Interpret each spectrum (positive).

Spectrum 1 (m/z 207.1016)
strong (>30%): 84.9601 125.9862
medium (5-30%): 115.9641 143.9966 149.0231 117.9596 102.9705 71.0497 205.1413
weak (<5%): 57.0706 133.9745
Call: Reads as calcium adduct ion (CaC6H19N2O3+). Confidence 0.52. Elutes at 48.7 min.

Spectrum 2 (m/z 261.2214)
strong (>30%): 204.1380 121.1012 [C9H13+] 81.0703 [C6H9+]
medium (5-30%): 95.0859 [C7H11+] 93.0702 [C7H9+] 261.2210 [precursor] 57.0706 [C4H9+] 149.0229 196.9741 67.0549 [C5H7+] 107.0857 [C8H11+] 205.1412 170.9962 109.1015 [C8H13+]
Call: The ion is C18H29O+. Confidence 1.00. Elutes at 48.8 min.

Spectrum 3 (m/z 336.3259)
strong (>30%): 88.0220 81.0703 [C6H9+] 95.0859 [C7H11+] 109.1014 [C8H13+] 83.0860 [C6H11+] 69.0704 [C5H9+] 57.0706 [C4H9+] 97.1014 [C7H13+] 89.0601 67.0548 [C5H7+] 123.1167 [C9H15+] 121.1012 [C9H13+] 71.0861 [C5H11+] 85.1016 [C6H13+]
Call: The ion is C22H42NO+. Confidence 0.99. Elutes at 48.8 min.

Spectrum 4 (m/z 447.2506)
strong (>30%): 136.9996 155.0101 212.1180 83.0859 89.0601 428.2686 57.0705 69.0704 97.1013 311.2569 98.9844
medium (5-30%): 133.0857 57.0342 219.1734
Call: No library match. Formula: undetermined. Small ions: 133.0857 C6H13O3+, 97.1013 C7H13+, 89.0601 C4H9O2+, 83.0859 C6H11+, 69.0704 C5H9+. Commonly read as 133.0857 (polyethylene glycol unit), 89.0601 (polyethylene glycol unit), though other structures fit. Elutes at 48.8 min.

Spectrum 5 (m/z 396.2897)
strong (>30%): 91.0546 [C7H7+] 165.1272 [C11H17O+] 108.0809 [C7H10N+]
medium (5-30%): 89.0601 106.0653 [C7H8N+] 95.0859 [C7H11+] 71.0861 [C5H11+] 109.1012 [C8H13+] 81.0703 [C6H9+] 133.0859 69.0704 [C5H9+] 121.1010 [C9H13+] 57.0706 [C4H9+] 133.1008 [C10H13+]
Call: Ion C26H38NO2+, likely [M+H]+ of C26H37NO2; structure open. Confidence 0.88. Elutes at 48.8 min.

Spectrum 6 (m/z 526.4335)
strong (>30%): 89.0601 133.0858 219.1741 [C15H23O+]
medium (5-30%): 184.0730 [C9H12O4+•] 413.0538 104.1072 469.1172 83.0496 [C5H7O+] 310.1544 57.0706 [C4H9+] 337.0232 177.1119 359.1878 212.1181
Call: Best ion formula, uncertain: C27H60NO8+. Confidence 0.69. Elutes at 48.8 min.
Possible structures for C27H56O8 [M+NH4]+ (probability): CCCCCCCCCCCCCOCCOCCOCCOCCOCCOCCOCCO 0.44; CC(C)CCCCCCCCCCOCCOCCOCCOCCOCCOCCOCCO 0.03; not listed 0.53

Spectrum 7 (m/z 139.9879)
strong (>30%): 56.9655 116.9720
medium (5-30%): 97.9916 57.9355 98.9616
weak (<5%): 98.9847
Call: Likely inorganic or metal-containing ion. Confidence 0.80. Elutes at 48.8 min.

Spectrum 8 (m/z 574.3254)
strong (>30%): 313.2732 [C19H37O3+] 109.1013 [C8H13+] 219.1738 [C15H23O+] 95.0859 [C7H11+] 239.2365 [C16H31O+]
medium (5-30%): 57.0706 [C4H9+] 71.0861 [C5H11+] 81.0703 [C6H9+] 85.1017 [C6H13+] 314.2759 83.0859 [C6H11+] 123.1170 [C9H15+] 136.0866 97.1014 [C7H13+]
Call: Tentatively the lipid SQMG 16:0 (C25H48O11S, [M+NH4]+). Confidence 0.65. Elutes at 48.8 min.

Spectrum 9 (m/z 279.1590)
strong (>30%): 149.0231 [C8H5O3+]
medium (5-30%): 57.0706 [C4H9+] 95.0859 [C7H11+] 81.0704 [C6H9+] 150.0265 109.1014 [C8H13+] 219.1742 192.9110 67.0548 [C5H7+]
weak (<5%): 121.1012 [C9H13+] 174.9002
Call: Ion C16H23O4+, likely [M+H]+ of C16H22O4; structure open. Confidence 0.97. Elutes at 48.9 min.
Possible structures for C16H22O4 [M+H]+ (probability): Dibutyl phthalate, CCCCOC(=O)c1ccccc1C(=O)OCCCC 0.30; Diisobutyl phthalate, CC(C)COC(=O)c1ccccc1C(=O)OCC(C)C 0.06; not listed 0.64

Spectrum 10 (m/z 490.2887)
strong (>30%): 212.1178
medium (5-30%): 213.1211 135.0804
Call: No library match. Candidate ion formulas, none certain: C24H41N3NaO6+ (score 0.26, explains 100%). Small ions: 135.0804 C9H11O+. Elutes at 48.9 min.

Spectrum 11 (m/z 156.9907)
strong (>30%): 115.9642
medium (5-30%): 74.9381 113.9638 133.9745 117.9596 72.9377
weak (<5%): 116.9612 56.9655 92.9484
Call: Likely inorganic or metal-containing ion. Confidence 0.80. Elutes at 48.9 min.

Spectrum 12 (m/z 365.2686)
strong (>30%): 365.2678 [precursor]
medium (5-30%): 347.2571 69.0705 [C5H9+] 212.1181 89.0600 109.1012 [C8H13+] 57.0705 [C4H9+] 95.0859 [C7H11+] 135.1166 [C10H15+] 81.0703 [C6H9+] 107.0858 [C8H11+] 305.2469 [C20H33O2+ (C2H4O2 lost)]
weak (<5%): 145.1012 [C11H13+] 348.2607
Call: Ion C22H37O4+, likely [M+H]+ of C22H36O4; structure open. Confidence 0.84. Elutes at 48.9 min.

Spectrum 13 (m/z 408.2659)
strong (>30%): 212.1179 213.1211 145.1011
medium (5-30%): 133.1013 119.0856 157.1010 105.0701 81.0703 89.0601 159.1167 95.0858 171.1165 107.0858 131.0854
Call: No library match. Formula: undetermined. Small ions: 159.1167 C12H15+, 157.1010 C12H13+, 145.1011 C11H13+, 133.1013 C10H13+, 131.0854 C10H11+, 119.0856 C9H11+, 107.0858 C8H11+, 105.0701 C8H9+, 95.0858 C7H11+, 89.0601 C4H9O2+, 81.0703 C6H9+. Commonly read as 89.0601 (polyethylene glycol unit), though other structures fit. Elutes at 48.9 min.

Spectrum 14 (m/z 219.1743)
strong (>30%): 219.1740 [precursor]
medium (5-30%): 203.1427 [C14H19O+ (CH4 lost)]
weak (<5%): 205.1584 [C14H21O+ (CH2 lost)] 204.1461 57.0705 [C4H9+]
Call: Ion C15H23O+, likely [M+H]+ of C15H22O; structure open. Confidence 0.75. Elutes at 48.9 min.
Possible structures (probability): 3,5-Di-tert-butylbenzaldehyde, CC(C)(C)c1cc(C=O)cc(C(C)(C)C)c1 as [M+H]+ 0.05; 2,2,3,4,5,6,7-heptamethyl-4H-1-benzofuran, CC1=C2OC(C)(C)C(C)=C2C(C)C(C)=C1C as [M+H]+ 0.04; 3,5-Di-tert-butyl-4-hydroxybenzyl alcohol, CC(C)(C)c1cc(CO)cc(C(C)(C)C)c1O as [M+H-H2O]+ 0.04; not listed 0.87

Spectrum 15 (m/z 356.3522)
strong (>30%): 356.3519 [precursor] 219.1740
medium (5-30%): 253.1584 81.0704 [C6H9+] 220.1775 95.0859 [C7H11+] 83.0861 [C6H11+] 157.0647 121.1012 [C9H13+] 69.0705 [C5H9+] 119.0493 135.1166 [C10H15+] 109.1014 [C8H13+] 97.1014 [C7H13+]
Call: Ion C22H46NO2+, likely [M+NH4]+ of C22H42O2; structure open. Confidence 0.96. Elutes at 48.9 min.

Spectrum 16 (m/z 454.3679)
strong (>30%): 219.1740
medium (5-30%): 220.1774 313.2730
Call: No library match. Candidate ion formulas, none certain: C30H48NO2+ (score 0.70, explains 62%). Elutes at 48.9 min.

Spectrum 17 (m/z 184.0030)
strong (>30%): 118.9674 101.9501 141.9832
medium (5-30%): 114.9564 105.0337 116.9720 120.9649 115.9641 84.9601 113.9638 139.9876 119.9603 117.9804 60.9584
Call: Likely inorganic or metal-containing ion. Confidence 0.80. Elutes at 48.9 min.

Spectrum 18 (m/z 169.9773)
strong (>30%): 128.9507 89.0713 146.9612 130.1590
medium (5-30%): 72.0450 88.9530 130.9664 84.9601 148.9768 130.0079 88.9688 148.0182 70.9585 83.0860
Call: Likely inorganic or metal-containing ion. Confidence 0.80. Elutes at 48.9 min.

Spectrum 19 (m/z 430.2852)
strong (>30%): 219.1739 [C15H23O+] 212.1178 [C13H14N3+]
medium (5-30%): 220.1773 213.1212 430.2847 [precursor]
Call: Best ion formula, uncertain: C28H36N3O+. Confidence 0.63. Elutes at 48.9 min.
Possible structures for C28H35N3O [M+H]+ (probability): CC(C)(C)c1cc(CNC(=Nc2ccccc2)Nc2ccccc2)cc(C(C)(C)C)c1O (in silico) 0.13; not listed 0.87

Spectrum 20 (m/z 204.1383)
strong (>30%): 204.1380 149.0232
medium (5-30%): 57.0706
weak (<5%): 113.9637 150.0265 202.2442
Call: Best ion formula, uncertain: C13H18NO+. Elutes at 48.9 min.

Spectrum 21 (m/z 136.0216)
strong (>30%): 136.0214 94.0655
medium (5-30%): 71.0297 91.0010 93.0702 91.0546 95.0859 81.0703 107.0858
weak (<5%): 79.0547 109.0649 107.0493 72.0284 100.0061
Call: Best ion formula, uncertain: C7H6NS+. The call may need more than this one scan. Much of the strong signal is not assigned to this ion. Elutes at 48.9 min.

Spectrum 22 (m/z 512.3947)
strong (>30%): 312.2890 89.0601 123.1168 [C9H15+] 255.2312 [C16H31O2+]
medium (5-30%): 133.0858 313.2930 219.1743 [C15H23O+] 102.0916 [C5H12NO+] 81.0703 [C6H9+] 367.1789 95.0859 [C7H11+] 177.1119
weak (<5%): 57.0707 [C4H9+] 256.2341
Call: Best ion formula, uncertain: C29H54NO6+. Confidence 0.77. Elutes at 48.9 min.
Possible structures for C29H53NO6 [M+H]+ (probability): CCCCCCCCCCCCCC(=O)OCCN1C(C)(C)CC(OC(=O)CCC(=O)O)CC1(C)C (in silico) 0.17; not listed 0.83

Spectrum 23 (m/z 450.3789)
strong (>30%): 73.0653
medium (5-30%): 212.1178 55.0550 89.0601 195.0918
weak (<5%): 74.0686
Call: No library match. Candidate ion formulas, none certain: C24H52NO6+ (score 0.57, explains 50%). The first would be C24H48O6 as [M+NH4]+. If C24H52NO6+: peaks explained: 73.0653 C4H9O+, 55.0550 C4H7+. Elutes at 48.9 min.

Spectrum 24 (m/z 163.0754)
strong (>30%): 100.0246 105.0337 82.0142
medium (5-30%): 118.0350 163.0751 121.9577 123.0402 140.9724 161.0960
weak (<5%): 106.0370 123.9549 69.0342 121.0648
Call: The ion is C10H11O2+. Much of the strong signal is not assigned to this ion. Elutes at 48.9 min.

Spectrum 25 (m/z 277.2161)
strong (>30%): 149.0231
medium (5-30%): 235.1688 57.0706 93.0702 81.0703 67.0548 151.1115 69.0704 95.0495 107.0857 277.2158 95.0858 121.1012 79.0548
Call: The ion is C18H29O2+. Much of the strong signal is not assigned to this ion. Elutes at 48.9 min.

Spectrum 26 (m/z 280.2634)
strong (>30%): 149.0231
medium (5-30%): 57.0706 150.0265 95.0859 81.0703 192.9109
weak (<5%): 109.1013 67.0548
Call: Best ion formula, uncertain: C18H34NO+. The call may need more than this one scan. Much of the strong signal is not assigned to this ion. Elutes at 48.9 min.

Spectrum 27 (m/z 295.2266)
strong (>30%): 151.1116 [C10H15O+] 81.0704 [C6H9+] 67.0549 [C5H7+] 93.0703 [C7H9+] 95.0495 [C6H7O+] 69.0705 [C5H9+] 107.0858 [C8H11+] 109.1014 [C8H13+] 277.2157 [C18H29O2+ (H2O lost)] 133.1012 [C10H13+] 95.0859 [C7H11+]
medium (5-30%): 81.0340 [C5H5O+] 79.0548 [C6H7+] 147.1166 [C11H15+]
Call: Ion C18H31O3+, likely [M+H]+ of C18H30O3; structure open. Confidence 0.98. Elutes at 49.0 min.

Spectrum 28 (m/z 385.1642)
strong (>30%): 119.0492 [C8H7O+]
medium (5-30%): 105.0701 [C8H9+] 120.0526 111.0442 [C6H7O2+] 297.0644 279.0540 83.0497 [C5H7O+] 95.0859 [C7H11+] 121.0648 [C8H9O+] 109.1014 [C8H13+]
weak (<5%): 81.0703 [C6H9+] 93.0702 [C7H9+] 129.0549 [C6H9O3+] 253.0741
Call: Ion C22H25O6+, likely [M+H]+ of C22H24O6; structure open. Confidence 0.85. Elutes at 49.0 min.

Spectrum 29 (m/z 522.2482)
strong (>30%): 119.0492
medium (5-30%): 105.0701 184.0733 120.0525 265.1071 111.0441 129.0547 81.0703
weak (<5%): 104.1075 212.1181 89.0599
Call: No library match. Candidate ion formulas, none certain: C30H36NO7+ (score 0.82, explains 85%). The first would be C30H35NO7 as [M+H]+. If C30H36NO7+: assigned ions: 265.1071 C14H17O5+, 129.0547 C6H9O3+, 119.0492 C8H7O+, 111.0441 C6H7O2+, 105.0701 C8H9+, 104.1075 C5H14NO+, 81.0703 C6H9+. Elutes at 49.0 min.

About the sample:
Organism or sample type: Nelumbo nucifera
Mass spectrometer: Q Exactive
Study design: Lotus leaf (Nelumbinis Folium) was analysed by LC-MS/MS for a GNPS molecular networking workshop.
Material: leaf
Method: Q Exactive
Dataset: Workshop molecular network
